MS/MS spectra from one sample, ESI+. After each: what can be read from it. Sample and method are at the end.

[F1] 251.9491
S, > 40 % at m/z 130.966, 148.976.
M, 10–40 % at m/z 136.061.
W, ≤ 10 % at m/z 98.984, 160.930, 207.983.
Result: Likely inorganic or metal-containing ion. Observed at 2.5 min.

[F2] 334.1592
S, > 40 % at m/z 173.128 [C8H17N2O2+].
M, 10–40 % at m/z 86.096 [C5H12N+], 187.144 [C9H19N2O2+].
W, ≤ 10 % at m/z 60.045, 87.055, 201.122 [C9H17N2O3+], 247.129.
Result: C13H24N3O7+; most likely C13H23N3O7 as [M+H]+. No structure assigned. Class: Polypeptides. Observed at 2.6 min.
Candidates for C13H23N3O7 [M+H]+, with the chance of each: 0.11 Ser-Leu-Asp, CC(C)CC(NC(=O)C(N)CO)C(=O)NC(CC(=O)O)C(=O)O; 0.03 Ser-Ile-Asp, CCC(C)C(NC(=O)C(N)CO)C(=O)NC(CC(=O)O)C(=O)O; 0.86 not listed

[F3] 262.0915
S, > 40 % at m/z 144.065 [C6H10NO3+].
M, 10–40 % at m/z 98.060 [C5H8NO+], 101.023 [C4H5O3+ from *C(=O)CCC(=O)O], 116.070 [C5H10NO2+], 162.075 [C6H12NO4+ from *NC(CCCC(=O)O)C(=O)O], 180.065 [C9H10NO3+ loss of CH6O4], 216.086 [C9H14NO5+ loss of CH2O2], 230.101, 244.116.
W, ≤ 10 % at m/z 71.041, 138.056, 198.076 [C9H12NO4+ loss of CH2O2 + H2O], 200.970.
Result: [M+H]+ of C10H15NO7, probably 2-(3-carboxypropanoylamino)hexanedioic acid, O=C(O)CCCC(NC(=O)CCC(=O)O)C(=O)O. Class: Carboxylic acids and derivatives. Observed at 2.7 min.
Candidates for C10H15NO7 [M+H]+, with the chance of each: 0.73 2-(3-carboxypropanoylamino)hexanedioic acid, O=C(O)CCCC(NC(=O)CCC(=O)O)C(=O)O; 0.27 not listed

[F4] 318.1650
S, > 40 % at m/z 86.097 [C5H12N+], 157.133 [C8H17N2O+], 238.015.
M, 10–40 % at m/z 143.117 [C7H15N2O+], 173.092 [C7H13N2O3+], 176.016, 185.128 [C9H17N2O2+], 197.128 [C10H17N2O2+].
W, ≤ 10 % at m/z 57.954, 102.055 [C4H8NO2+], 180.204, 271.697.
Result: Best ion formula, uncertain: C13H24N3O6+. The call may need more than this one scan. Observed at 2.8 min.

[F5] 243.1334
S, > 40 % at m/z 84.045 [C4H6NO+], 86.097 [C5H12N+], 129.065 [C5H9N2O2+], 132.101 [C6H14NO2+], 197.128 [C10H17N2O2+ loss of CH2O2].
W, ≤ 10 % at m/z 69.070 [C5H9+], 98.984, 139.982, 169.133 [C9H17N2O+ loss of C2H2O3], 243.133 [C11H19N2O4+ precursor].
Result: C11H19N2O4+; most likely C11H18N2O4 as [M+H]+. No structure assigned. Class: Carboxylic acids and derivatives. Observed at 3.4 min.
Candidates for C11H18N2O4 [M+H]+, with the chance of each: 0.05 3-(5-butan-2-yl-3,6-dioxopiperazin-2-yl)propanoic acid, CCC(C)C1NC(=O)C(CCC(=O)O)NC1=O; 0.05 PyroglutamylIsoleucine, CCC(C)C(NC(=O)C1CCC(=O)N1)C(=O)O; 0.05 Pyroglutamylleucine, CC(C)CC(NC(=O)C1CCC(=O)N1)C(=O)O; 0.85 not listed

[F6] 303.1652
S, > 40 % at m/z 127.050 [C5H7N2O2+], 155.044 [C6H7N2O3+], 172.071 [C6H10N3O3+], 183.112 [C9H15N2O2+], 240.133 [C11H18N3O3+ loss of CH5NO2].
M, 10–40 % at m/z 86.097 [C5H12N+], 144.076 [C5H10N3O2+], 195.112 [C10H15N2O2+], 226.893, 229.117 [C10H17N2O4+ loss of C2H6N2O].
W, ≤ 10 % at m/z 89.047, 208.882, 211.108 [C10H15N2O3+ loss of C2H8N2O2], 212.091 [C10H14NO4+ loss of C2H9N3O].
Result: C12H23N4O5+; most likely C12H22N4O5 as [M+H]+. No structure assigned. Observed at 3.4 min.
Candidates for C12H22N4O5 [M+H]+, with the chance of each: 0.34 Neuromedin B (1-3), CC(C)CC(NC(=O)C(CC(N)=O)NC(=O)CN)C(=O)O; 0.11 Gly-Asn-Ile, CCC(C)C(NC(=O)C(CC(N)=O)NC(=O)CN)C(=O)O; 0.55 not listed

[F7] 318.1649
S, > 40 % at m/z 141.065 [C6H9N2O2+], 159.076 [C6H11N2O3+].
M, 10–40 % at m/z 86.097 [C5H12N+], 102.055 [C4H8NO2+], 132.102 [C6H14NO2+], 187.071 [C7H11N2O4+].
W, ≤ 10 % at m/z 104.055, 123.014, 124.039 [C6H6NO2+], 179.006, 243.133.
Result: Tentatively Gly-Glu-Leu, CC(C)CC(NC(=O)C(CCC(=O)O)NC(=O)CN)C(=O)O or a related isomer (C13H23N3O6, [M+H]+). Class: Carboxylic acids and derivatives. Observed at 5.9 min.
Candidates for C13H23N3O6 [M+H]+, with the chance of each: 0.33 Gly-Glu-Leu, CC(C)CC(NC(=O)C(CCC(=O)O)NC(=O)CN)C(=O)O; 0.09 Gly-Glu-Ile, CCC(C)C(NC(=O)C(CCC(=O)O)NC(=O)CN)C(=O)O; 0.58 not listed

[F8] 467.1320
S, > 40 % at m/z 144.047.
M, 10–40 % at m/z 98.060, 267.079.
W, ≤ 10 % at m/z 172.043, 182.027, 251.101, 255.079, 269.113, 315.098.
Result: By mass alone: 98.060 C5H8NO+. Candidate ion formulas, none certain: C17H27N2O11S+ 0.13. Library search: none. Observed at 8.6 min.

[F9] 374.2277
S, > 40 % at m/z 86.097 [C5H12N+], 199.180 [C11H23N2O+].
M, 10–40 % at m/z 148.060 [C5H10NO4+], 261.144 [C11H21N2O5+].
W, ≤ 10 % at m/z 227.174.
Result: Tentatively Ile-Leu-Glu, CCC(C)C(N)C(=O)NC(CC(C)C)C(=O)NC(CCC(=O)O)C(=O)O or a related isomer (C17H31N3O6, [M+H]+). Observed at 8.8 min.
Candidates for C17H31N3O6 [M+H]+, with the chance of each: 0.06 Ile-Ile-Glu, CCC(C)C(N)C(=O)NC(C(=O)NC(CCC(=O)O)C(=O)O)C(C)CC; 0.06 Leu-Leu-Glu, CC(C)CC(N)C(=O)NC(CC(C)C)C(=O)NC(CCC(=O)O)C(=O)O; 0.05 Ile-Leu-Glu, CCC(C)C(N)C(=O)NC(CC(C)C)C(=O)NC(CCC(=O)O)C(=O)O; 0.83 not listed

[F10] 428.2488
S, > 40 % at m/z 72.081 [C4H10N+], 214.118 [C9H16N3O3+], 285.191 [C13H25N4O3+].
M, 10–40 % at m/z 116.070 [C5H10NO2+], 129.102 [C6H13N2O+], 157.097 [C7H13N2O2+], 186.123 [C8H16N3O2+].
W, ≤ 10 % at m/z 59.995, 70.066 [C4H8N+], 313.186 [C14H25N4O4+].
Result: Tentatively CC(C)C(NC(=O)CN)C(=O)NCC(=O)NC(C(=O)N1CCCC1C(=O)O)C(C)C or a related isomer (C19H33N5O6, [M+H]+). Class: Polypeptides. Observed at 9.1 min.
Candidates for C19H33N5O6 [M+H]+, with the chance of each: 0.57 CC(C)C(NC(=O)CN)C(=O)NCC(=O)NC(C(=O)N1CCCC1C(=O)O)C(C)C; 0.43 not listed

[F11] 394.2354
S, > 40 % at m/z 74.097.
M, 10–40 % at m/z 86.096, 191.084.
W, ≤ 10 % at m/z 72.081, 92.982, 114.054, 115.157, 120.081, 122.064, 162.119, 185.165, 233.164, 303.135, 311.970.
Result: Candidate ion formulas, none certain: C17H36N3O5S+ 0.53. Top candidate: [M+H]+ of C17H35N3O5S. Assuming C17H36N3O5S+: peaks explained: 185.165 C10H21N2O+, 120.081 C8H10N+, 86.096 C5H12N+, 74.097 C4H12N+, 72.081 C4H10N+. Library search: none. Observed at 9.6 min.

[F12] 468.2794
S, > 40 % at m/z 240.133 [C11H18N3O3+], 335.206 [C17H27N4O3+], 353.217 [C17H29N4O4+].
M, 10–40 % at m/z 86.097 [C5H12N+], 116.070 [C5H10NO2+], 129.102 [C6H13N2O+], 222.123 [C11H16N3O2+], 229.154 [C11H21N2O3+], 325.222 [C16H29N4O3+].
W, ≤ 10 % at m/z 58.038, 84.081 [C5H10N+], 197.164 [C11H21N2O+], 287.907.
Result: Best ion formula, uncertain: C22H38N5O6+. Observed at 9.6 min.

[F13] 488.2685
S, > 40 % at m/z 103.039 [C4H7O3+].
M, 10–40 % at m/z 147.065 [C6H11O4+].
W, ≤ 10 % at m/z 59.050 [C3H7O+], 89.060 [C4H9O2+], 103.075 [C5H11O2+], 127.081, 135.162, 163.095, 271.819.
Result: C20H42NO12+; most likely C20H38O12 as [M+NH4]+. No structure assigned. Class: Carboxylic acids and derivatives. Observed at 10.0 min.
Candidates for C20H38O12 [M+NH4]+, with the chance of each: 0.15 CCOC(=O)COCCOCCOCCOCCOCCOCCOCCOCC(=O)O (in silico); 0.13 COC(=O)CCOCCOCCOCCOCCOCCOCCOCCOCC(=O)O; 0.04 COC(=O)COCCOCCOCCOCCOCCOCCOCCOCC(=O)OC; 0.03 CC(=O)OCCOCCOCCOCCOCCOCCOCCOCCOCC(=O)O; 0.65 not listed

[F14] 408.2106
S, > 40 % at m/z 120.081 [C8H10N+], 166.085 [C9H12NO2+], 197.128 [C10H17N2O2+], 215.138 [C10H19N2O3+].
M, 10–40 % at m/z 86.096 [C5H12N+].
W, ≤ 10 % at m/z 54.898, 57.021, 74.097 [C4H12N+], 129.066 [C5H9N2O2+], 225.122 [C11H17N2O3+], 231.833, 285.293.
Result: Tentatively Glu-Ile-Phe, CCC(C)C(NC(=O)C(N)CCC(=O)O)C(=O)NC(Cc1ccccc1)C(=O)O or a related isomer (C20H29N3O6, [M+H]+). Class: Polypeptides. Observed at 10.5 min.
Candidates for C20H29N3O6 [M+H]+, with the chance of each: 0.30 Glu-Leu-Phe, CC(C)CC(NC(=O)C(N)CCC(=O)O)C(=O)NC(Cc1ccccc1)C(=O)O; 0.28 Glu-Ile-Phe, CCC(C)C(NC(=O)C(N)CCC(=O)O)C(=O)NC(Cc1ccccc1)C(=O)O; 0.42 not listed

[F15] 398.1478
S, > 40 % at m/z 266.106.
M, 10–40 % at m/z 182.049, 398.148 [C16H24N5O5S+ precursor].
W, ≤ 10 % at m/z 248.095 [C10H18NO4S+].
Result: [M+H]+ of C16H23N5O5S, probably 2-Methylthioribosyl-trans-zeatin, CSc1nc(NCC=C(C)CO)c2ncn(C3OC(CO)C(O)C3O)c2n1. Observed at 11.3 min.
Candidates for C16H23N5O5S [M+H]+, with the chance of each: 0.71 2-Methylthioribosyl-trans-zeatin, CSc1nc(NCC=C(C)CO)c2ncn(C3OC(CO)C(O)C3O)c2n1; 0.29 not listed

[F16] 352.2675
S, > 40 % at m/z 59.050 [C3H7O+], 87.044 [C4H7O2+].
M, 10–40 % at m/z 117.091 [C6H13O2+].
W, ≤ 10 % at m/z 56.069, 57.034 [C3H5O+], 67.881, 168.018, 308.898.
Result: C17H38NO6+; most likely C17H34O6 as [M+NH4]+. No structure assigned. Observed at 13.5 min.

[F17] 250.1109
S, > 40 % at m/z 182.049 [C6H8N5S+ loss of C5H8], 250.111 [C11H16N5S+ precursor].
M, 10–40 % at m/z 194.049 [C7H8N5S+ loss of C4H8].
W, ≤ 10 % at m/z 69.070 [C5H9+].
Result: Tentatively N-(3-methylbut-2-enyl)-2-methylsulfanyl-7H-purin-6-amine, CSc1nc(NCC=C(C)C)c2[nH]cnc2n1 (C11H15N5S, [M+H]+). Observed at 14.1 min.
Candidates for C11H15N5S [M+H]+, with the chance of each: 0.62 N-(3-methylbut-2-enyl)-2-methylsulfanyl-7H-purin-6-amine, CSc1nc(NCC=C(C)C)c2[nH]cnc2n1; 0.38 not listed

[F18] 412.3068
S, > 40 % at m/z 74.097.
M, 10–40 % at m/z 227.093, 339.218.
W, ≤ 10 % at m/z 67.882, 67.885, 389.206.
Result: By mass alone: 74.097 C4H12N+. Candidate ion formulas, none certain: C22H43N3O2P+ 0.09. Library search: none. Observed at 15.2 min.

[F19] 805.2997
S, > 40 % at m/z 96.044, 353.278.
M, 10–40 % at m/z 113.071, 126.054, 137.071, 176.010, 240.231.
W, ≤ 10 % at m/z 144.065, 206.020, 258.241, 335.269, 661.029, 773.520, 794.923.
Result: By mass alone: 144.065 C6H10NO3+, 137.071 C7H9N2O+, 113.071 C5H9N2O+, 96.044 C5H6NO+. No confident formula. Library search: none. Observed at 15.5 min.

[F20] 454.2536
S, > 40 % at m/z 117.054 [C5H9O3+], 155.010 [C3H8O5P+].
M, 10–40 % at m/z 57.034 [C3H5O+], 62.061, 197.020 [C5H10O6P+].
W, ≤ 10 % at m/z 67.885, 67.898, 95.086 [C7H11+], 123.117 [C9H15+], 173.021 [C3H10O6P+], 194.013, 221.189 [C15H25O+], 271.341, 313.236 [C18H33O4+], 393.666, 427.944.
Result: Best ion formula, uncertain: C20H41NO8P+. Observed at 15.7 min.

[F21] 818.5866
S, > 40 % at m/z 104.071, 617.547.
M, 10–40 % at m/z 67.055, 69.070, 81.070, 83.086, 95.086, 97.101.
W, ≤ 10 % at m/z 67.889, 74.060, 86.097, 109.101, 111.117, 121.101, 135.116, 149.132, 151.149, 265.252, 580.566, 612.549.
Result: By mass alone: 135.116 C10H15+, 121.101 C9H13+, 109.101 C8H13+, 104.071 C4H10NO2+, 97.101 C7H13+, 95.086 C7H11+, 83.086 C6H11+, 81.070 C6H9+, 69.070 C5H9+, 67.055 C5H7+. No confident formula. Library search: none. Observed at 15.9 min.

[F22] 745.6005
S, > 40 % at m/z 115.086 [C5H11N2O+].
M, 10–40 % at m/z 337.284 [C20H37N2O2+], 355.294 [C20H39N2O3+], 373.305 [C20H41N2O4+].
W, ≤ 10 % at m/z 70.066 [C4H8N+], 116.070, 133.097, 141.065, 157.097, 319.274, 356.276, 551.519.
Result: C40H81N4O8+; most likely C20H40N2O4 as [2M+H]+. No structure assigned. This ion alone may not settle the call. Observed at 16.1 min.

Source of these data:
Organism: Lutibacter oceani
Acquired on: Q Exactive Plus
Preparation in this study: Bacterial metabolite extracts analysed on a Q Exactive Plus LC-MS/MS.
Study design: Metabolite extracts of marine bacterial isolates from the Wadden Sea were submitted as reference data for microbeMASST. Each run is a different bacterial isolate, with no treatment comparison.
This injection: material: bacterial metabolite extract; setting: Wadden Sea isolate
Data set: microbeMASST submission MPI Bremen
MassIVE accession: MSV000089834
